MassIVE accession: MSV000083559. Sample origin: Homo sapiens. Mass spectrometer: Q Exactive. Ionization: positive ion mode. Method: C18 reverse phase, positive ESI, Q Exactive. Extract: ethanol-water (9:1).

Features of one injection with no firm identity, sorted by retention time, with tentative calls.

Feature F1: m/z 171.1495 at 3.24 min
171.1493;1.000(C9H19N2O+ precursor) 88.9527;0.791 89.0710;0.789(C3H9N2O+ (loss of C6H10)) 130.0611;0.751 100.1122;0.747(C6H14N+ (loss of C3H5NO)) 142.1466;0.588 72.0447;0.414(C3H6NO+ (loss of C6H13N)) 148.9771;0.385 130.9664;0.202 83.0858;0.160(C6H11+ (loss of C3H8N2O)) 106.9630;0.141 128.9511;0.127 113.1073;0.119(C6H13N2+ (loss of C3H6O)) 55.0548;0.118(C4H7+ (loss of C5H12N2O))
C9H19N2O+; most likely C9H18N2O as [M+H]+. No structure assigned.
Ranked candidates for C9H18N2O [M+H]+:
2-amino-N-cyclohexylpropanamide, CC(N)C(=O)NC1CCCCC1 (0.10)
1-Cyclohexyl-3-ethylurea, CCNC(=O)NC1CCCCC1 (0.08)
other (0.82)

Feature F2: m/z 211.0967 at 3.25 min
149.0599;1.000(C9H9O2+ from *CCOC(=O)c1ccccc1) 105.0336;0.624(C7H5O+ benzoyl) 168.0766;0.172 88.9527;0.164 150.0638;0.136 80.9480;0.095 152.0066;0.062 95.0856;0.050(C7H11+ (loss of C4H4O4)) 147.9894;0.050 95.0491;0.042(C6H7O+ (loss of C5H8O3)) 106.0370;0.042 86.9559;0.033 109.1015;0.022 99.0441;0.021
[M+H]+ of C11H14O4, probably 2-(2-Hydroxyethoxy)ethyl benzoate, O=C(OCCOCCO)c1ccccc1. Likely class: Benzene and substituted derivatives.
Ranked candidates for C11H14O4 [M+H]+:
2-(2-Hydroxyethoxy)ethyl benzoate, O=C(OCCOCCO)c1ccccc1 (0.73)
other (0.27)

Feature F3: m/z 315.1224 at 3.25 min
149.0599;1.000(C9H9O2+ from *CCOC(=O)c1ccccc1) 105.0336;0.167(C7H5O+ benzoyl) 150.0632;0.101
[M+H]+ of C18H18O5, probably Diethylene glycol dibenzoate, O=C(OCCOCCOC(=O)c1ccccc1)c1ccccc1.
Ranked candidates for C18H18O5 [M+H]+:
Diethylene glycol dibenzoate, O=C(OCCOCCOC(=O)c1ccccc1)c1ccccc1 (0.84)
other (0.16)

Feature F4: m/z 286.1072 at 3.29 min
268.0967;1.000(C16H14NO3+ (loss of H2O)) 286.1071;0.424(C16H16NO4+ precursor) 269.0999;0.178 212.1069;0.021 240.9100;0.014
[M+H]+ of C16H15NO4, probably Coumarin 343, O=C(O)c1cc2cc3c4c(c2oc1=O)CCCN4CCC3.
Ranked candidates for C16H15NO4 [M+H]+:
Coumarin 343, O=C(O)c1cc2cc3c4c(c2oc1=O)CCCN4CCC3 (0.76)
other (0.24)

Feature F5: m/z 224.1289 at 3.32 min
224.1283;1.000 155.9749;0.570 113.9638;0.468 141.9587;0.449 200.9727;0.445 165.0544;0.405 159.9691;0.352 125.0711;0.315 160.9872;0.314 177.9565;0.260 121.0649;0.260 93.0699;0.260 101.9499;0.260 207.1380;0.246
Tentative composition C12H18NO3+. A better scan would help confirm this. Much of the strong signal is not assigned to this ion.

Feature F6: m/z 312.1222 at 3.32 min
266.0814;1.000(C16H12NO3+ (loss of C2H6O)) 284.0916;0.625(C16H14NO4+ (loss of C2H4)) 267.0852;0.173 285.0944;0.144 248.9003;0.084 156.0777;0.068 156.0117;0.044 210.0913;0.042(C14H12NO+ (loss of C4H6O3)) 108.0446;0.041(C6H6NO+) 312.1223;0.038(C18H18NO4+ precursor) 89.0599;0.037 266.9108;0.035 288.9283;0.033 73.0290;0.030
C18H18NO4+; most likely C18H17NO4 as [M+H]+. No structure assigned. A better scan would help confirm this.

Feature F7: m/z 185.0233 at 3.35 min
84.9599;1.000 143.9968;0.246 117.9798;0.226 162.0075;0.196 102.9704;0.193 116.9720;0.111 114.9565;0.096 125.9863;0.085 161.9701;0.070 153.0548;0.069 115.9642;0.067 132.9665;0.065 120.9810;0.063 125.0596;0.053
Reads as inorganic or metal-containing ion.

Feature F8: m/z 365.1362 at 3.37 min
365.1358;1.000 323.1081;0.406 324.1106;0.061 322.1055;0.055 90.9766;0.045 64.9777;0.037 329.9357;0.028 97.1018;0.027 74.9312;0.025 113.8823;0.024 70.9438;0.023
Tentative composition C20H22NaO5+. A better scan would help confirm this.

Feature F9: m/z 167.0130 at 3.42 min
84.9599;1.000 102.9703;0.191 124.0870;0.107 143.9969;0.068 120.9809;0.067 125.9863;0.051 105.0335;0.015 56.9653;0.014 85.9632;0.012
Reads as inorganic or metal-containing ion.

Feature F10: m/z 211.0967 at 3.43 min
149.0599;1.000(C9H9O2+ from *CCOC(=O)c1ccccc1) 105.0336;0.556(C7H5O+ benzoyl) 168.0770;0.200 88.9528;0.139 150.0636;0.126 80.9481;0.082 152.0066;0.064 147.9892;0.061 106.0367;0.057 95.0852;0.038 129.9792;0.034 109.1012;0.032 95.0492;0.020 99.0439;0.020
[M+H]+ of C11H14O4, probably 2-(2-Hydroxyethoxy)ethyl benzoate, O=C(OCCOCCO)c1ccccc1. Likely class: Benzene and substituted derivatives.
Ranked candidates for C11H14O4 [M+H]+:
2-(2-Hydroxyethoxy)ethyl benzoate, O=C(OCCOCCO)c1ccccc1 (0.73)
other (0.27)

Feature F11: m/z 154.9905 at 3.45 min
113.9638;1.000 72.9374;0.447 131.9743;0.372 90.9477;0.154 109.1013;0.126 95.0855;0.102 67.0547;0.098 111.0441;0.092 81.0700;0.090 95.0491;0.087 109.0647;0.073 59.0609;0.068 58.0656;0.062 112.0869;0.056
Reads as iron adduct ion (FeC4H7N2O+).

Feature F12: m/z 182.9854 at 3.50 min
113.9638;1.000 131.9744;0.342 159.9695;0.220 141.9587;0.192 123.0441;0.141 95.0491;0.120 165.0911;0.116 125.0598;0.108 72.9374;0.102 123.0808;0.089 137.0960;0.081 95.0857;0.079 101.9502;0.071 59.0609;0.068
Reads as iron adduct ion (FeC5H7N2O2+). A better scan would help confirm this.

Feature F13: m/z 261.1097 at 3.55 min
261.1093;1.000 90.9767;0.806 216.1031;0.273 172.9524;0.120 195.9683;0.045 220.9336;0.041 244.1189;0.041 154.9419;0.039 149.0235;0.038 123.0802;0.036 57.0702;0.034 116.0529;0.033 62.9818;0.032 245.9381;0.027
Reads as inorganic or metal-containing ion.

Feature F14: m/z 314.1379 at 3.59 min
268.0966;1.000(C16H14NO3+ (loss of C2H6O)) 269.0999;0.200 286.1069;0.127(C16H16NO4+ (loss of C2H4)) 287.1102;0.026 212.1070;0.015 314.1376;0.012(C18H20NO4+ precursor)
[M+H]+ of C18H19NO4, probably Coumarin 314, CCOC(=O)c1cc2cc3c4c(c2oc1=O)CCCN4CCC3. Likely class: Coumarins and derivatives.
Ranked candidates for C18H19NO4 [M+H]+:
Coumarin 314, CCOC(=O)c1cc2cc3c4c(c2oc1=O)CCCN4CCC3 (0.88)
other (0.12)

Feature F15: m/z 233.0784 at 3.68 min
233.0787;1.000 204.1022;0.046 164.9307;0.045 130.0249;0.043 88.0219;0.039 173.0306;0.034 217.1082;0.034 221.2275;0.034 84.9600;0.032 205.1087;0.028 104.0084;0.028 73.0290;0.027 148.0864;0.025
The ion is C11H14NaO4+. Another ion of the same compound would help confirm this.

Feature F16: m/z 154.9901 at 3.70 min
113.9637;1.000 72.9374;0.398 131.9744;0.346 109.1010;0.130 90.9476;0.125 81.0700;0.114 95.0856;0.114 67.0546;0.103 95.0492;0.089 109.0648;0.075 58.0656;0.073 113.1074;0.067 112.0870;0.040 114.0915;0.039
Reads as iron adduct ion (FeC4H7N2O+).

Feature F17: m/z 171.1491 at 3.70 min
130.0611;1.000 171.1493;0.919(C9H19N2O+ precursor) 89.0710;0.859(C3H9N2O+ (loss of C6H10)) 100.1121;0.741(C6H14N+ (loss of C3H5NO)) 88.9527;0.563 72.0447;0.459(C3H6NO+ (loss of C6H13N)) 142.1465;0.404 148.9771;0.243 83.0857;0.140(C6H11+ (loss of C3H8N2O)) 130.9662;0.132 113.1072;0.119(C6H13N2+ (loss of C3H6O)) 106.9632;0.115 55.0548;0.104(C4H7+ (loss of C5H12N2O)) 107.0855;0.078(C8H11+ (loss of CH8N2O))
C9H19N2O+; most likely C9H18N2O as [M+H]+. No structure assigned.
Ranked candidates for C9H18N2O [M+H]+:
2-amino-N-cyclohexylpropanamide, CC(N)C(=O)NC1CCCCC1 (0.25)
1-Cyclohexyl-3-ethylurea, CCNC(=O)NC1CCCCC1 (0.12)
other (0.63)

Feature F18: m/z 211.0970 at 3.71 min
149.0598;1.000(C9H9O2+ from *CCOC(=O)c1ccccc1) 105.0335;0.608(C7H5O+ benzoyl) 168.0767;0.296 88.9526;0.160 150.0643;0.156 80.9481;0.106 147.9897;0.083 152.0067;0.077 106.0370;0.055 87.0442;0.040 95.0854;0.036 86.9558;0.035 81.0701;0.024 129.9794;0.024
[M+H]+ of C11H14O4, probably 2-(2-Hydroxyethoxy)ethyl benzoate, O=C(OCCOCCO)c1ccccc1.
Ranked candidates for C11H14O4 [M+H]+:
2-(2-Hydroxyethoxy)ethyl benzoate, O=C(OCCOCCO)c1ccccc1 (0.73)
other (0.27)

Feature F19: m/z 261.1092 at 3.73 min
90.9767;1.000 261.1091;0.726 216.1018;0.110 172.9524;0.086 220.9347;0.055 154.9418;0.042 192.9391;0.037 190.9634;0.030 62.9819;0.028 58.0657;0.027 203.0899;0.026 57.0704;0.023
The ion is C13H18NaO4+. Another ion of the same compound would help confirm this. Much of the strong signal is not assigned to this ion.

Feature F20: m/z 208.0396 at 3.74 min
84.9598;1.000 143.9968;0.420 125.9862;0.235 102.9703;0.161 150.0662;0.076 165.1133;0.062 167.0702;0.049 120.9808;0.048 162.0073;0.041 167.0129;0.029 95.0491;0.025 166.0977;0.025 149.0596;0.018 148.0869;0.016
Reads as calcium adduct ion (CaC7H10N3O2+).

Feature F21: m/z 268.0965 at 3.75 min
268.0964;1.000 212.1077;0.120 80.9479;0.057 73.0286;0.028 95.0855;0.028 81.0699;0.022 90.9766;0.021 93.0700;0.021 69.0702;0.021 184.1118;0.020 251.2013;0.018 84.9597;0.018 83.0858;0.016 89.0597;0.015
Tentative composition C16H14NO3+.

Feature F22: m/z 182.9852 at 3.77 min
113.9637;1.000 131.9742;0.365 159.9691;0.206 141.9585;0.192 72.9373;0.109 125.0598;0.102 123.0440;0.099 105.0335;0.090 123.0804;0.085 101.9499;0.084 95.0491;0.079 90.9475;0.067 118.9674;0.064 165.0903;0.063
Reads as iron adduct ion (FeC5H7N2O2+). A better scan would help confirm this.

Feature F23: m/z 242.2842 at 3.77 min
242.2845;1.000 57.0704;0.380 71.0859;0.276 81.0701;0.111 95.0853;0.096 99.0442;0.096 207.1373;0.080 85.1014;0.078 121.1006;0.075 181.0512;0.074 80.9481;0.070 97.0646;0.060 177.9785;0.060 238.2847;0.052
The ion is C16H36N+.

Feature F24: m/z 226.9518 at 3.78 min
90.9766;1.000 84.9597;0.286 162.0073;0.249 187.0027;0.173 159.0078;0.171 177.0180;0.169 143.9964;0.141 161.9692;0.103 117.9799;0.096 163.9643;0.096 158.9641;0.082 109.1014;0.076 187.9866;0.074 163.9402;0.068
Reads as salt cluster ion (C3HO4F3Na3+).

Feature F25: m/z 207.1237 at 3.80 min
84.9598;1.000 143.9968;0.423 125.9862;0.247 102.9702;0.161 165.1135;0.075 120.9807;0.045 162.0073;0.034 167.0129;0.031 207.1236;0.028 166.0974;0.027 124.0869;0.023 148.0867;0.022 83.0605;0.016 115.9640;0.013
Tentative composition C10H15N4O+. This spectrum alone may not be enough to confirm it. Much of the strong signal is not assigned to this ion.

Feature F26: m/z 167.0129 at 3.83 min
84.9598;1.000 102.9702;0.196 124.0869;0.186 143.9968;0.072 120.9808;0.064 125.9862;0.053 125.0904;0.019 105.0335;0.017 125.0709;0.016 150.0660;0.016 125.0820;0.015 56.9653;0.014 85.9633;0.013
Reads as calcium adduct ion (CaC5H7N2O2+).

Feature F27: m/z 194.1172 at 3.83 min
167.0703;1.000 194.1171;0.800(C11H16NO2+ precursor) 95.0491;0.672(C6H7O+ (loss of C5H9NO)) 135.0440;0.353(C8H7O2+ (loss of C3H9N)) 89.0598;0.273 149.0597;0.212(C9H9O2+ (loss of C2H7N)) 58.0656;0.118(C3H8N+ (loss of C8H8O2)) 123.0807;0.099(C8H11O+ (loss of C3H5NO)) 133.0858;0.084 121.0281;0.047(C7H5O2+ (loss of C4H11N)) 136.0472;0.044 135.0802;0.036 136.0868;0.034 107.0491;0.025
Tentative composition C11H16NO2+.

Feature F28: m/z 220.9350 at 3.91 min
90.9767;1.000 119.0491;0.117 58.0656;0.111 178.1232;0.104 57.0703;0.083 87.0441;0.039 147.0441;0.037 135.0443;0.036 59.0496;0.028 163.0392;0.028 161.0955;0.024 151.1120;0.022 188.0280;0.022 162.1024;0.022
No confident formula. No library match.

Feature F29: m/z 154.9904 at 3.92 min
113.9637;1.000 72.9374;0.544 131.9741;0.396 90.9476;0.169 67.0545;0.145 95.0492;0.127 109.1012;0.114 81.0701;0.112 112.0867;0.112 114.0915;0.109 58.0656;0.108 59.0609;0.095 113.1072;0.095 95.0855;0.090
Reads as iron adduct ion (FeC4H7N2O+).
